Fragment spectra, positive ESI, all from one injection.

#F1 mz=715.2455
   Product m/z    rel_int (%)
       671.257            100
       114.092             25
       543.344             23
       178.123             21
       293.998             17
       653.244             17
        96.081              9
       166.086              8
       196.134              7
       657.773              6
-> By mass alone: 114.092 C6H12NO+, 96.081 C6H10N+. Retention time: 7.0 min.

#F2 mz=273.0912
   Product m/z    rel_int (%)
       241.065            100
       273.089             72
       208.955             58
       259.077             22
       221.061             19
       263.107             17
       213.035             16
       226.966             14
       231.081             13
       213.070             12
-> Not annotated. Retention time: 7.1 min.

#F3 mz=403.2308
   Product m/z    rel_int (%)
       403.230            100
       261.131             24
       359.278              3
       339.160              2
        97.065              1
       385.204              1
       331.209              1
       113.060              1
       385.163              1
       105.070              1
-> By mass alone: 97.065 C6H9O+. Retention time: 6.5 min.

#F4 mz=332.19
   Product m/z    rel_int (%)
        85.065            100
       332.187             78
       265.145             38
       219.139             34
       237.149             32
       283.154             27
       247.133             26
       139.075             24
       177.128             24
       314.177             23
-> By mass alone: 85.065 C5H9O+. Retention time: 7.0 min.

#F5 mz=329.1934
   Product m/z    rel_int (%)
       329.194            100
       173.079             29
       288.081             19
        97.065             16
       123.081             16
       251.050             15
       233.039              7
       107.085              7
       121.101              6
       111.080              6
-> By mass alone: 123.081 C8H11O+, 121.101 C9H13+, 111.080 C7H11O+, 107.085 C8H11+, 97.065 C6H9O+. Retention time: 7.1 min.

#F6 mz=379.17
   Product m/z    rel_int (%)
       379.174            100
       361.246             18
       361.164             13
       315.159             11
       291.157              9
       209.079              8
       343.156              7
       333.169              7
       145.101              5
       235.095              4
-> By mass alone: 145.101 C11H13+. Retention time: 6.3 min.

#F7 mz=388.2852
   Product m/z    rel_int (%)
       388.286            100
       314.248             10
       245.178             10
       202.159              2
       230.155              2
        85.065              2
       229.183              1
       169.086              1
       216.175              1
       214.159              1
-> By mass alone: 85.065 C5H9O+. Retention time: 6.4 min.

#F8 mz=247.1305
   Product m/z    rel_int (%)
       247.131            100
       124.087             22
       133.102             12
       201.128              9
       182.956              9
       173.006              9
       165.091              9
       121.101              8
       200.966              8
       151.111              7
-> By mass alone: 133.102 C10H13+, 124.087 C6H10N3+, 121.101 C9H13+. Retention time: 6.6 min.

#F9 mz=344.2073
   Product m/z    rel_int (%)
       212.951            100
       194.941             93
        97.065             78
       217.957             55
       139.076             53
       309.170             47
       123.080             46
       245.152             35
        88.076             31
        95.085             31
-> By mass alone: 139.076 C8H11O2+, 123.080 C8H11O+, 97.065 C6H9O+, 95.085 C7H11+, 88.076 C4H10NO+. Retention time: 6.8 min.

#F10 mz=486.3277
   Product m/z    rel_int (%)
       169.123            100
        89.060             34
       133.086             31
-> By mass alone: 169.123 C10H17O2+, 133.086 C6H13O3+, 89.060 C4H9O2+. Commonly read as 133.086 (polyethylene glycol unit), 89.060 (polyethylene glycol unit), though other structures fit. Retention time: 6.8 min.

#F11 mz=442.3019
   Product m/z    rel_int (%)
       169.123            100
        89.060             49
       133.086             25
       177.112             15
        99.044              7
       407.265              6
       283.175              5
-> By mass alone: 169.123 C10H17O2+, 133.086 C6H13O3+, 99.044 C5H7O2+, 89.060 C4H9O2+. Commonly read as 133.086 (polyethylene glycol unit), 89.060 (polyethylene glycol unit), though other structures fit. Retention time: 6.7 min.

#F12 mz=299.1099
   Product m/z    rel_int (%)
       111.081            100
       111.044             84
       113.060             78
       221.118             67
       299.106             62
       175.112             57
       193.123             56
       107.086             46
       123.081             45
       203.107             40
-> By mass alone: 113.060 C6H9O2+, 111.081 C7H11O+, 111.044 C6H7O2+, 107.086 C8H11+. Retention time: 6.9 min.

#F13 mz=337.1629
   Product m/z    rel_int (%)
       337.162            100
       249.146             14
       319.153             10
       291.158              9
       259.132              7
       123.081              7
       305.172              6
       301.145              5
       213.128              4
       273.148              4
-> By mass alone: 123.081 C8H11O+. Retention time: 7.0 min.

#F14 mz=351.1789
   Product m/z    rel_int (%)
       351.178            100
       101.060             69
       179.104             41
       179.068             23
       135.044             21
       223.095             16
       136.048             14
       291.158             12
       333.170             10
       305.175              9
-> By mass alone: 101.060 C5H9O2+. Retention time: 7.2 min.

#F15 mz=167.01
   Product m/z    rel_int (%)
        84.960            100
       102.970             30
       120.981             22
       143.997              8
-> Probably not a sample metabolite as such: calcium adduct ion, CaC3H8N2O2Na+. Confidence 0.86. Retention time: 6.3 min.

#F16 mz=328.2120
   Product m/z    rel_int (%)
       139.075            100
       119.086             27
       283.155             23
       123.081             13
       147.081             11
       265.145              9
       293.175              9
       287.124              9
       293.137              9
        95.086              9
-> By mass alone: 123.081 C8H11O+, 119.086 C9H11+, 95.086 C7H11+. Retention time: 6.8 min.

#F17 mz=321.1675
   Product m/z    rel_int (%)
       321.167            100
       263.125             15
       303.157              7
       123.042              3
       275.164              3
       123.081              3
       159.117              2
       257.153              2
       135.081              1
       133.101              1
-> By mass alone: 159.117 C12H15+, 135.081 C9H11O+, 133.101 C10H13+, 123.081 C8H11O+. Retention time: 7.0 min.

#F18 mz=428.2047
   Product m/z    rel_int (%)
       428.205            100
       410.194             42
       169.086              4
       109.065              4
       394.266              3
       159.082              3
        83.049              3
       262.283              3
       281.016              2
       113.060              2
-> By mass alone: 169.086 C9H13O3+, 113.060 C6H9O2+, 109.065 C7H9O+, 83.049 C5H7O+. Retention time: 7.3 min.

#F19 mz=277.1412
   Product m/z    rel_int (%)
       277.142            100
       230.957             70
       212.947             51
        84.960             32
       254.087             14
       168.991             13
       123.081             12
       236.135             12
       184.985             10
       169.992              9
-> By mass alone: 123.081 C8H11O+. Retention time: 6.7 min.

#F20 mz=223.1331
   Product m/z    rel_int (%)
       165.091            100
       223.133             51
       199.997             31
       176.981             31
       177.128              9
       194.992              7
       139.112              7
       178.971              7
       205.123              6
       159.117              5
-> By mass alone: 165.091 C10H13O2+, 159.117 C12H15+, 139.112 C9H15O+. Retention time: 6.9 min.

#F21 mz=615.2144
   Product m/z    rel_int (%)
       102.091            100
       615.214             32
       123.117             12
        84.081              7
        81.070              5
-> By mass alone: 123.117 C9H15+, 102.091 C5H12NO+, 84.081 C5H10N+. Retention time: 6.9 min.

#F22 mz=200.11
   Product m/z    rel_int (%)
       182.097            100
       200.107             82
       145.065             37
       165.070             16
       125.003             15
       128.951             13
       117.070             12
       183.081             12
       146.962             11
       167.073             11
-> Not annotated. Retention time: 7.1 min.

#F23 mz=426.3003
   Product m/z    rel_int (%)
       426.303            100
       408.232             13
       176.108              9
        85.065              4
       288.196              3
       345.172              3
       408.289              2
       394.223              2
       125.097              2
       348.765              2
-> By mass alone: 85.065 C5H9O+. Retention time: 6.9 min.

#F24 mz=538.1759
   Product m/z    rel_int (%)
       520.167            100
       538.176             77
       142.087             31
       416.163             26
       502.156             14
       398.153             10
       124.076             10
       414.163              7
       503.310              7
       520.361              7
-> By mass alone: 142.087 C7H12NO2+, 124.076 C7H10NO+. Retention time: 6.7 min.

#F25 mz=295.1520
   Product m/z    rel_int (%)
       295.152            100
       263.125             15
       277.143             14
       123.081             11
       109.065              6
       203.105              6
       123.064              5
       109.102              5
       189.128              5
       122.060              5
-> By mass alone: 123.081 C8H11O+, 122.060 C7H8NO+, 109.102 C8H13+, 109.065 C7H9O+. Retention time: 6.5 min.

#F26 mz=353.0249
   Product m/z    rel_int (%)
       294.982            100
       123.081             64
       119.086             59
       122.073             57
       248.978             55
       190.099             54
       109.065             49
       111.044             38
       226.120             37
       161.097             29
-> By mass alone: 123.081 C8H11O+, 119.086 C9H11+, 111.044 C6H7O2+, 109.065 C7H9O+. Retention time: 7.1 min.

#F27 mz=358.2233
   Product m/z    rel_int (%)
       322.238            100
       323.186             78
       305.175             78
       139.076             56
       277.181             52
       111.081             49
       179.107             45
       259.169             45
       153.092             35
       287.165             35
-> By mass alone: 153.092 C9H13O2+, 139.076 C8H11O2+, 111.081 C7H11O+. Retention time: 6.6 min.

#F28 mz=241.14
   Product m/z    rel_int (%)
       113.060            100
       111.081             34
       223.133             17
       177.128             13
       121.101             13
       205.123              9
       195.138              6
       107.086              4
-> No confident match or formula. Retention time: 6.4 min.

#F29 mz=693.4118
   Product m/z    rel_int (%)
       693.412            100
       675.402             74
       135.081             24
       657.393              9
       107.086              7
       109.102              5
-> By mass alone: 135.081 C9H11O+, 109.102 C8H13+, 107.086 C8H11+. Retention time: 7.3 min.

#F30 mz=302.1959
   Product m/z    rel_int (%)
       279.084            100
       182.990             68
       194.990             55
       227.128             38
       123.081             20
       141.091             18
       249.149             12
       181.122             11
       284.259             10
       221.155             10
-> By mass alone: 141.091 C8H13O2+, 123.081 C8H11O+. Retention time: 6.5 min.

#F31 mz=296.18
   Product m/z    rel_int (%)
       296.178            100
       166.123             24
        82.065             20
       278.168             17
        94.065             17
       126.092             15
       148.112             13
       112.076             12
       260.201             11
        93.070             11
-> By mass alone: 166.123 C10H16NO+, 148.112 C10H14N+, 126.092 C7H12NO+, 112.076 C6H10NO+, 94.065 C6H8N+, 93.070 C7H9+, 82.065 C5H8N+. Retention time: 7.3 min.

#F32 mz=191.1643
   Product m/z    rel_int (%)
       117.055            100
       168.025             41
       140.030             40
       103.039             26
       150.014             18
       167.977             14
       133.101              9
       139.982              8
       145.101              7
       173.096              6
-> Unknown. Retention time: 6.9 min.

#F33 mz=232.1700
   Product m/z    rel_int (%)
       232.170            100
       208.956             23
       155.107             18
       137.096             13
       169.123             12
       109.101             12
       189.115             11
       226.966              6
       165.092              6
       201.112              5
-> By mass alone: 137.096 C9H13O+, 109.101 C8H13+. Retention time: 6.5 min.

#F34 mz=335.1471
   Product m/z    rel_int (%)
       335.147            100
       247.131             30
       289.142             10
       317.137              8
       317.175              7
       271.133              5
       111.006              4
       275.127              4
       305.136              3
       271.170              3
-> Not annotated. Retention time: 6.5 min.

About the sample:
MS platform: Q-Exactive
Sample: run type: medium control; material: culture dissolved organic matter; extract: unfiltered
Data set: Pseudonitzschia Metabolomes
